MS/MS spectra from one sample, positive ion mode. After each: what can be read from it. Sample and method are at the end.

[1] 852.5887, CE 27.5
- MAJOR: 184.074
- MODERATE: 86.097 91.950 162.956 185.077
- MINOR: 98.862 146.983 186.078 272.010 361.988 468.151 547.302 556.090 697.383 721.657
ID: Likely the lipid PC 38:2 (C46H88NO8P, [M+K]+). Another ion of the same compound would help confirm this. Confidence 0.77. Observed at 811 s.
Fragment ions: m/z 162.956 C2H5KO4P+; m/z 86.097 C5H12N+

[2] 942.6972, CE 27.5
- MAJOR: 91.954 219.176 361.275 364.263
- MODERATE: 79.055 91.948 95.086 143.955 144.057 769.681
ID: By mass alone: 95.086 C7H11+, 79.055 C6H7+. Observed at 815 s.

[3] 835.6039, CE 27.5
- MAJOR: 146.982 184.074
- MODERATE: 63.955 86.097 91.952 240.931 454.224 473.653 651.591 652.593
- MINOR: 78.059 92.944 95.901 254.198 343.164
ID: Tentatively the lipid PC 40:6 (C48H84NO8P, [M+H]+). The selected precursor is its M+1 isotope peak. Confidence 0.67. Observed at 815 s.

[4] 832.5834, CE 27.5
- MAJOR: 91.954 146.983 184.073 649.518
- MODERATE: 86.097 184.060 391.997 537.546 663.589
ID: Ion C46H84NNaO8P+, likely [M+Na]+ of C46H84NO8P; structure open. Likely class: Glycerophospholipids. This scan alone may not settle the call. Confidence 0.90. Observed at 808 s.
Fragment ions: m/z 184.060 C8H10NO4+; m/z 146.983 C2H5NaO4P+; m/z 86.097 C5H12N+

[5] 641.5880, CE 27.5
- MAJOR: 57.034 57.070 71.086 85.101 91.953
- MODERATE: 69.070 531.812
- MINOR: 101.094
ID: Ranked ion formulas (unconfirmed): C43H77O3+ (74% of fragment height). Top candidate: [M+H]+ of C43H76O3. If C43H77O3+: peaks explained: 85.101 C6H13+, 71.086 C5H11+, 69.070 C5H9+, 57.070 C4H9+, 57.034 C3H5O+. The spectrum may be mixed. Observed at 810 s.

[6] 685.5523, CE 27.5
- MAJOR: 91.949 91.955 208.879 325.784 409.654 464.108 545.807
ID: Likely inorganic or metal-containing ion. Confidence 0.65. Observed at 813 s.

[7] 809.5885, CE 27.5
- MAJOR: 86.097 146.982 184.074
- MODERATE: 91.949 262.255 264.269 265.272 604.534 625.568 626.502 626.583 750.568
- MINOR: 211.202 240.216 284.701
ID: Best ion formula, uncertain: C46H83NO8P+. The selected precursor is its M+1 isotope peak. Confidence 0.68. The spectrum may be mixed. Observed at 813 s.

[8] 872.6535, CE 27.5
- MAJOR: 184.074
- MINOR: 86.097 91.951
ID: Likely the lipid PC O-44:8 (C52H90NO7P, [M+H]+). This scan alone may not settle the call. Confidence 0.78. Observed at 812 s.
Fragment ions: m/z 184.074 C5H15NO4P+; m/z 86.097 C5H12N+

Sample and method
Acquired on: Thermo Q Exactive Orbitrap
Study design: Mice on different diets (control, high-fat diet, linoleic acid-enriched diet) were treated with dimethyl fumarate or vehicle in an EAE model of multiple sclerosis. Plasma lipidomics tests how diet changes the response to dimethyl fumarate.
Run type: pooled QC
This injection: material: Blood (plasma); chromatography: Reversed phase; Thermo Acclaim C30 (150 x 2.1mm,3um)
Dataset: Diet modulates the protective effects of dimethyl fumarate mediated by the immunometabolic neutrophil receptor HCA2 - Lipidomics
